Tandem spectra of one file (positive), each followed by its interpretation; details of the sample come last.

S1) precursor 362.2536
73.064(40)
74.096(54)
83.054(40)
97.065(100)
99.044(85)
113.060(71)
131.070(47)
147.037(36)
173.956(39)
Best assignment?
Ion formula probably C18H36NO6+. (p = 0.79) The spectrum may be mixed. Eluted at 29.2 min. Collision energy 30.

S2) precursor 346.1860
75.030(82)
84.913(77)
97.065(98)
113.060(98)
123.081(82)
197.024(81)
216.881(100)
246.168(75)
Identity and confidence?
Ion formula probably C16H28NO7+. A better scan would help confirm this. The spectrum may be mixed. Eluted at 29.2 min. Collision energy 30.

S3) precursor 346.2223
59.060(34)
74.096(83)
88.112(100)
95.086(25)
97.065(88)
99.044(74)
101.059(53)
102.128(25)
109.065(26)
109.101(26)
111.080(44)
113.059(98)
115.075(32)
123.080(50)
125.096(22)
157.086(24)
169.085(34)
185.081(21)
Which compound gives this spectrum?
Ion formula probably C17H32NO6+. A better scan would help confirm this. (p = 0.88). Eluted at 29.2 min. Collision energy 30.

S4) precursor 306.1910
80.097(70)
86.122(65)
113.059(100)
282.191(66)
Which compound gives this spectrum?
Ion formula probably C14H28NO6+. Eluted at 29.2 min. Collision energy 30.

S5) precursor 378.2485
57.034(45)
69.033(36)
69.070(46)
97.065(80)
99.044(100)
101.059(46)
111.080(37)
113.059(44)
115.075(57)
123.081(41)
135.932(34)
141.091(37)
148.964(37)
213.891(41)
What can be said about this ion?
Likely formula C18H32O7 ([M+NH4]+, ion C18H36NO7+). (p = 0.86) The spectrum may be mixed. Eluted at 29.2 min. Collision energy 30.

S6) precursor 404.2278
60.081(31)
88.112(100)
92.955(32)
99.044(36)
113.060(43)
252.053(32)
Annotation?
Ion formula probably C19H34NO8+. A better scan would help confirm this. (p = 0.83) The spectrum may be mixed. Eluted at 29.2 min. Collision energy 30.

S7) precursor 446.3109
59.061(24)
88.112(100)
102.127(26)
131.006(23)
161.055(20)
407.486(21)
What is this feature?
Low-mass fragments fit 102.127 C6H16N+, 88.112 C5H14N+. The spectrum may be mixed. Eluted at 29.2 min. Collision energy 30.

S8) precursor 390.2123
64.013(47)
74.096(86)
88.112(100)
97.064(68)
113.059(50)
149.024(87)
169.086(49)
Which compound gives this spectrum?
Ion formula probably C18H32NO8+. (p = 0.59) The spectrum may be mixed. Eluted at 29.2 min. Collision energy 30.

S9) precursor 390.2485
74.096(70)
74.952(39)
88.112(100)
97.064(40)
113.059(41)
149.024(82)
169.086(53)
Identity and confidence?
Ion formula probably C19H36NO7+. (p = 0.69). Eluted at 29.2 min. Collision energy 30.

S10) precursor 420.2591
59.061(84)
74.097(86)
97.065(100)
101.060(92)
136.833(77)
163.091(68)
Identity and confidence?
Ion formula probably C20H38NO8+. A better scan would help confirm this. (p = 0.87). Eluted at 29.2 min. Collision energy 30.

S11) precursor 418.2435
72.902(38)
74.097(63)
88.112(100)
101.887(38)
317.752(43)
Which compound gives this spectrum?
Ion formula probably C20H36NO8+. This ion alone may not settle the call. (p = 0.79) The spectrum may be mixed. Eluted at 29.2 min. Collision energy 30.

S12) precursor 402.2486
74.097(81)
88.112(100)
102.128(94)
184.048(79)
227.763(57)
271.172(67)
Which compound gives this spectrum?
Ion formula probably C20H36NO7+. A better scan would help confirm this. (p = 0.86) The spectrum may be mixed. Eluted at 29.2 min. Collision energy 30.

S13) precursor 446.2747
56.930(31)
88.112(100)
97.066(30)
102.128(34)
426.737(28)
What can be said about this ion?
Ion formula probably C22H40NO8+. A better scan would help confirm this. (p = 0.86) The spectrum may be mixed. Eluted at 29.2 min. Collision energy 30.

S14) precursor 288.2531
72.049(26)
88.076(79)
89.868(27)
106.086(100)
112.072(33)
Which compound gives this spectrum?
Tentatively Lauryl diethanolamide, CCCCCCCCCCCC(=O)N(CCO)CCO or a related isomer (C16H33NO3, [M+H]+). (p = 0.64) The spectrum may be mixed. Eluted at 29.2 min. Collision energy 30.
Candidates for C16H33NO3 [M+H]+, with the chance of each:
  Lauryl diethanolamide, CCCCCCCCCCCC(=O)N(CCO)CCO: 32%
  none of these: 68%

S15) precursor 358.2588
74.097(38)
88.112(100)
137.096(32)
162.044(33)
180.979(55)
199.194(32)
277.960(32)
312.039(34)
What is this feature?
Ion formula probably C19H36NO5+. A better scan would help confirm this. The spectrum may be mixed. Eluted at 29.2 min. Collision energy 30.

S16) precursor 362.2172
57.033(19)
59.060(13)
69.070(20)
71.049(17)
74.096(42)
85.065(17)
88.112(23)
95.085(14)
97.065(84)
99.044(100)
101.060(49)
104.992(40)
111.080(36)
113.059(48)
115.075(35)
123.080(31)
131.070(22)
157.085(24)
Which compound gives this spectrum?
Ion formula probably C17H32NO7+. (p = 0.58). Eluted at 29.2 min. Collision energy 30.

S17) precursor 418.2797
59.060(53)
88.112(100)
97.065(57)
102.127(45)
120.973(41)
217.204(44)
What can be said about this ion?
Ion formula probably C21H40NO7+. A better scan would help confirm this. (p = 0.77) The spectrum may be mixed. Eluted at 29.2 min. Collision energy 30.

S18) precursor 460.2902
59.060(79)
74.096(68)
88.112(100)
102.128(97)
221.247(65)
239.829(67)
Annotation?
Ion formula probably C23H42NO8+. A better scan would help confirm this. (p = 0.86) The spectrum may be mixed. Eluted at 29.2 min. Collision energy 30.

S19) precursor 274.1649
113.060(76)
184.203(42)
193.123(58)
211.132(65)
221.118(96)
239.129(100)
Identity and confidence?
Likely formula C13H20O5 ([M+NH4]+, ion C13H24NO5+). (p = 0.98). Eluted at 29.2 min. Collision energy 30.

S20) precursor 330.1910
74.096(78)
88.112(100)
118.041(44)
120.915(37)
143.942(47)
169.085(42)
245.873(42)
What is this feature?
Composition C16H28NO6+; not identified further. A better scan would help confirm this. (p = 0.92) The spectrum may be mixed. Eluted at 29.2 min. Collision energy 30.

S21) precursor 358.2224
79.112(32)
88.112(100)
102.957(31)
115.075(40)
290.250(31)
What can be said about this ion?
Ion formula probably C18H32NO6+. A better scan would help confirm this. (p = 0.86) The spectrum may be mixed. Eluted at 29.2 min. Collision energy 30.

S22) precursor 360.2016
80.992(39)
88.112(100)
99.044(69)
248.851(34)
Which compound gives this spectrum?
Ion formula probably C17H30NO7+. A better scan would help confirm this. (p = 0.83) The spectrum may be mixed. Eluted at 29.2 min. Collision energy 30.

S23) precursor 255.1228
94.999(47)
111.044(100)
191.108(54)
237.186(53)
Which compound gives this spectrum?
Ion formula probably C13H19O5+. The spectrum may be mixed. Eluted at 29.2 min. Collision energy 30.

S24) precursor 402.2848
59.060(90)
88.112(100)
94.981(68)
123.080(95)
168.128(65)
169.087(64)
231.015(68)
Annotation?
Ion formula probably C21H40NO6+. A better scan would help confirm this. Some main peaks are unassigned, so the spectrum may be mixed. The spectrum may be mixed. Eluted at 29.2 min. Collision energy 30.

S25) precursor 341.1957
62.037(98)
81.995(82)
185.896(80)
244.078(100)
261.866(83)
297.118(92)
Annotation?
Ion formula probably C18H29O6+. A better scan would help confirm this. Some main peaks are unassigned, so the spectrum may be mixed. The spectrum may be mixed. Eluted at 29.2 min. Collision energy 30.

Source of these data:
Organism or sample type: Caenorhabditis elegans
MS platform: Thermo Orbitrap ID-X Tribrid
Method: positive mode lipidomics, C18
Genotype: osm-8(dr170) mutant
Medium: NGM plates with OP50, 51 mM NaCl
Time: day 1 adult
Material: whole worms (day 1 adults)
This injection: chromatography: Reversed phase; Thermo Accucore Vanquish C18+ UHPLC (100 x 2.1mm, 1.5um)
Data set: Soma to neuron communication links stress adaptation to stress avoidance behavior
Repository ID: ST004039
